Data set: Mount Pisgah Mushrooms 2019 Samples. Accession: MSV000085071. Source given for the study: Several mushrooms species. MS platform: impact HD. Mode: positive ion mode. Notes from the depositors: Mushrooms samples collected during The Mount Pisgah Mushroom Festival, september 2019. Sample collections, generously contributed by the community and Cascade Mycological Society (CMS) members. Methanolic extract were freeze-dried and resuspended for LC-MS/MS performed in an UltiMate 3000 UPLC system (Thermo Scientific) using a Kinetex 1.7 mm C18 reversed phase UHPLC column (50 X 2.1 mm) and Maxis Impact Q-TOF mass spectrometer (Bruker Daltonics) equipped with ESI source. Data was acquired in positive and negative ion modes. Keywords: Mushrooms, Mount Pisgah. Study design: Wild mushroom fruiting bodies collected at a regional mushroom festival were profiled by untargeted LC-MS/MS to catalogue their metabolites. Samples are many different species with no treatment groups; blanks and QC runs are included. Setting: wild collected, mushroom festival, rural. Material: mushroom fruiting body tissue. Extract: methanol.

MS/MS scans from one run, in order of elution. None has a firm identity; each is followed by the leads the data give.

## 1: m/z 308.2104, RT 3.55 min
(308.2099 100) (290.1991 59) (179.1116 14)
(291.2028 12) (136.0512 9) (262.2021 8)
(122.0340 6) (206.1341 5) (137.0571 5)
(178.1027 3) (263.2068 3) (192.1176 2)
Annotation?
Neutral losses: H2O to 290.1991. Formula candidates: C13H31N3O3P+ 0.12.

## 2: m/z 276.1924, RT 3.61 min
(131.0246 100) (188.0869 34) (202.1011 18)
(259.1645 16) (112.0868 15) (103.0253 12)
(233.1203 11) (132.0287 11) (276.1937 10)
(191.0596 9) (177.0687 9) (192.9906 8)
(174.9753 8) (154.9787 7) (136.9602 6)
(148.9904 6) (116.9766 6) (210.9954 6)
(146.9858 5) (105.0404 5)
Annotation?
Neutral losses: NH3 to 259.1645. Small ions: 112.0868 C5H10N3+.

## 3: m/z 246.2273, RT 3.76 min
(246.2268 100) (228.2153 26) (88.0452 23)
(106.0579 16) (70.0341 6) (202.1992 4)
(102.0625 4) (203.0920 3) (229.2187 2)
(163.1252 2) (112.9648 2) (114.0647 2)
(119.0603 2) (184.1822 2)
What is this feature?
Neutral losses: H2O to 228.2153.

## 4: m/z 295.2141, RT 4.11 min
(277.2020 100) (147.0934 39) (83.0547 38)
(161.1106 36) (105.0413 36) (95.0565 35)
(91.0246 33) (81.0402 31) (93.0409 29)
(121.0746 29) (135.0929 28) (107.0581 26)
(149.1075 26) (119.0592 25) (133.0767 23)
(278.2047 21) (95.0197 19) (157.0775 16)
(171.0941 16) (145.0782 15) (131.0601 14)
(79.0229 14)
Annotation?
Neutral losses: H2O to 277.2020. Small ions: 149.1075 C9H13N2+, 131.0601 C8H7N2+.

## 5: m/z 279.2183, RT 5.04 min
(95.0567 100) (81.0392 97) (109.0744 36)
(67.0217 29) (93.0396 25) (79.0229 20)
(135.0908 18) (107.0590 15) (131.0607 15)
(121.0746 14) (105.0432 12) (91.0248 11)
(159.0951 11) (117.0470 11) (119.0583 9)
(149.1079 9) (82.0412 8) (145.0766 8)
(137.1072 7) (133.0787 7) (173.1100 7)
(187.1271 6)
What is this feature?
Small ions: 137.1072 C8H13N2+, 135.0908 C8H11N2+.

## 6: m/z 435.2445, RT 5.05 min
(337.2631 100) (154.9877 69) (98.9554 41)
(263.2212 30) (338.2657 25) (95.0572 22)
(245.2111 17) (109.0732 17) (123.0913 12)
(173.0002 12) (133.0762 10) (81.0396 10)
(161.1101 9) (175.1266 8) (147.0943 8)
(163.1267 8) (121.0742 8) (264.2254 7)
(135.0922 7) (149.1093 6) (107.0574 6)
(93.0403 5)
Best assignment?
Small ions: 133.0762 C8H9N2+, 123.0913 C7H11N2+.

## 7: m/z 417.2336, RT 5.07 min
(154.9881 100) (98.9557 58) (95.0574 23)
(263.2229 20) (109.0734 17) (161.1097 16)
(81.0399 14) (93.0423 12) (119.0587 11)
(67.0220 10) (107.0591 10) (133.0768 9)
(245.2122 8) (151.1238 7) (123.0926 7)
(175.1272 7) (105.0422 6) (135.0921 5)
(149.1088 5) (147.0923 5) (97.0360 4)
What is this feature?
Small ions: 151.1238 C9H15N2+, 135.0921 C8H11N2+.

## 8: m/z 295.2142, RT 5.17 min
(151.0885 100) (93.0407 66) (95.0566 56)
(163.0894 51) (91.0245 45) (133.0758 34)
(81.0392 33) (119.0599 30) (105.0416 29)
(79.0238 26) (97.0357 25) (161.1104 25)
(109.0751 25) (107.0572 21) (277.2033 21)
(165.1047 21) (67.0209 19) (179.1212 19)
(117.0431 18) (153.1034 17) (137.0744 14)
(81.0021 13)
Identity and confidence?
Neutral losses: H2O to 277.2033. Small ions: 133.0758 C8H9N2+, 119.0599 C7H7N2+, 109.0751 C6H9N2+.

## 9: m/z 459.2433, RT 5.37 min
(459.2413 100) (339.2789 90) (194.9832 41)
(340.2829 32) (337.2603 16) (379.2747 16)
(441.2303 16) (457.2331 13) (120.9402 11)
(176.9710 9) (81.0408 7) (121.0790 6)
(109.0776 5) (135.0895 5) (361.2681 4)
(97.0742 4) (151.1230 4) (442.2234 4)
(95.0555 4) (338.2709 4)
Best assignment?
Neutral losses: H2O to 441.2303, HPO3 to 379.2747.

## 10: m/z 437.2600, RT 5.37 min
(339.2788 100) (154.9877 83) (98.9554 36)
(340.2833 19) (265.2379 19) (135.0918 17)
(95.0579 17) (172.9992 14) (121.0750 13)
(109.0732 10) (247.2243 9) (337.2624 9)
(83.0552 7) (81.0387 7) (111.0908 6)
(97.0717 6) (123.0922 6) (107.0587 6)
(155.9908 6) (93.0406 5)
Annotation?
Small ions: 135.0918 C8H11N2+, 123.0922 C7H11N2+, 111.0908 C6H11N2+.

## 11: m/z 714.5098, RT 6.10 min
(599.5018 100) (600.5046 46) (621.4848 39)(C34H70O7P+ loss of C5H3NO)
(263.2227 18)(C14H31O4+) (601.5112 11) (120.9393 8)
(337.2639 8) (135.0932 7) (614.4828 6)
(675.6190 6) (133.0735 5) (163.1260 5)
(264.2238 4) (245.2103 4)(C14H29O3+) (81.0404 4)
(95.0570 4) (622.4929 4)
Annotation?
Ion formula probably C39H73NO8P+. This scan alone may not settle the call. Estimated probability 0.76.

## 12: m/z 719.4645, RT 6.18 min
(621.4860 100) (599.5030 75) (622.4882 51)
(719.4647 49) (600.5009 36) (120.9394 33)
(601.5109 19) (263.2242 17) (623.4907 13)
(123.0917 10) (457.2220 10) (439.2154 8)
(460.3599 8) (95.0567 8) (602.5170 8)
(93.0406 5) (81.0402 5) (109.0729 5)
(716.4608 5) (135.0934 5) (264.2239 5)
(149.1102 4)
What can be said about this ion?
A weak lead: PA 36:4, C39H69O8P, [M+Na]+.

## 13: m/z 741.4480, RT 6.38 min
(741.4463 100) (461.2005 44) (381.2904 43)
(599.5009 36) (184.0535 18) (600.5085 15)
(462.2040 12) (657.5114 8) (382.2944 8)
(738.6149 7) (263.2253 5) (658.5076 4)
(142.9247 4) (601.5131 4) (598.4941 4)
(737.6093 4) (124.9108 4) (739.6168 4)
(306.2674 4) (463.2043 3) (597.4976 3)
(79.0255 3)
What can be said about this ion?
No annotation.

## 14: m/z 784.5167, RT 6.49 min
(184.0530 100) (599.5032 31) (600.5074 11)
(695.5192 6) (263.2216 5)(C14H31O4+) (207.9787 5)
(185.0566 4) (782.5918 4)
Annotation?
Probably PS 34:1, C40H76NO10P, as [M+Na]+. This ion alone may not settle the call. Estimated probability 0.76.

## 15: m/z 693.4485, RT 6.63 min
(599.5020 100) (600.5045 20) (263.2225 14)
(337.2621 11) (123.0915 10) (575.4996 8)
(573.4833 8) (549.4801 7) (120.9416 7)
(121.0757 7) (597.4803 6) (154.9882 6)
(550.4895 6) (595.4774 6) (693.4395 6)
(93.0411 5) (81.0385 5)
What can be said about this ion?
Ion formula probably C39H66O8P+. Some main peaks are unassigned, so the spectrum may be mixed.

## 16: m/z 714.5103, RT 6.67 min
(599.5033 100) (621.4855 70)(C34H70O7P+ loss of C5H3NO) (600.5043 38)
(120.9399 16) (263.2229 9)(C14H31O4+) (337.2638 8)
(575.5045 8)(C37H67O4+) (123.0912 7) (601.5098 7)
(135.0921 6) (95.0556 6) (154.9878 6)
(245.2104 6)(C14H29O3+) (149.1096 6) (81.0393 5)
(439.2156 5) (121.0780 4) (163.1277 4)
(622.4761 4) (133.0758 4) (619.4677 4)(C34H68O7P+ loss of C5H5NO)
Identity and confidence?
Probably PE 34:3, C39H72NO8P, as [M+H]+. This scan alone may not settle the call. Estimated probability 0.80.

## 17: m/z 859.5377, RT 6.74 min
(599.5046 100)(C39H67O4+) (600.5060 41) (601.5103 11)
(283.0071 10) (263.2222 9)(C14H31O4+) (337.2637 7)
Best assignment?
Ion formula probably C45H80O13P+. This scan alone may not settle the call. Estimated probability 0.71.

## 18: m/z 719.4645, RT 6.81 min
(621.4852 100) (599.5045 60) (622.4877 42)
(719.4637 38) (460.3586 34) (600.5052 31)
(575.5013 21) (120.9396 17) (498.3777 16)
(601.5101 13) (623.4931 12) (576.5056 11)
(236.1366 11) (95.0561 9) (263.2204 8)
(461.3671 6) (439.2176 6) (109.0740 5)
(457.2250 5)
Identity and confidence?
Ion formula probably C39H69NaO8P+.

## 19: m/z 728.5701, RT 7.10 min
(276.2548 100)(C15H34NO3+) (530.4896 23) (277.2574 21)
(272.2447 20) (548.4993 17) (259.2267 16)(C15H31O3+)
(368.3071 14)(C26H40O+•) (531.4924 12)(C39H63+) (294.2679 10)
(710.5588 8)(C41H76NO8+ loss of H2O) (532.5049 7) (549.5034 6)
(273.2462 6) (338.2976 5)
Annotation?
Probably HexCer 35:2;O3, C41H77NO9, as [M+H]+. This scan alone may not settle the call. Estimated probability 0.71.

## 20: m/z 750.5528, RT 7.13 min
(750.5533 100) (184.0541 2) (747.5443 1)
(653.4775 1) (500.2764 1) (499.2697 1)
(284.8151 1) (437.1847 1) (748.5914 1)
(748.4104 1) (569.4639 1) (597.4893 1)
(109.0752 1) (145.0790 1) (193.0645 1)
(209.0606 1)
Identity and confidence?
Ion formula probably C43H76NO9+. This scan alone may not settle the call.

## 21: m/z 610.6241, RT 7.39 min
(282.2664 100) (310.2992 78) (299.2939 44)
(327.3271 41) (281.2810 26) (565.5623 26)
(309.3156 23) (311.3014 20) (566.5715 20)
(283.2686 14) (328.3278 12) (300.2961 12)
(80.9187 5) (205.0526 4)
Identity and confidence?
Formula candidates: C38H80N3O2+ 0.22.

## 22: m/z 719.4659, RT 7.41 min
(621.4849 100)(C39H66NaO4+ loss of H3PO4) (599.5025 74)(C37H68NaO4+) (575.4998 66)
(622.4872 53) (719.4687 50)(precursor) (600.5068 49)
(120.9407 24) (263.2206 20)(C14H31O4+) (623.4906 15)
(601.5071 13) (717.4422 13) (576.4924 11)
(551.3290 10) (247.2246 10) (670.4250 9)
(461.2004 8) (337.2656 8) (561.4879 8)
(93.0395 7) (123.0924 7) (293.1281 6)(C14H23NaO3P+)
(439.2182 6)
Annotation?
Ion formula probably C39H69NaO8P+. Estimated probability 0.51.
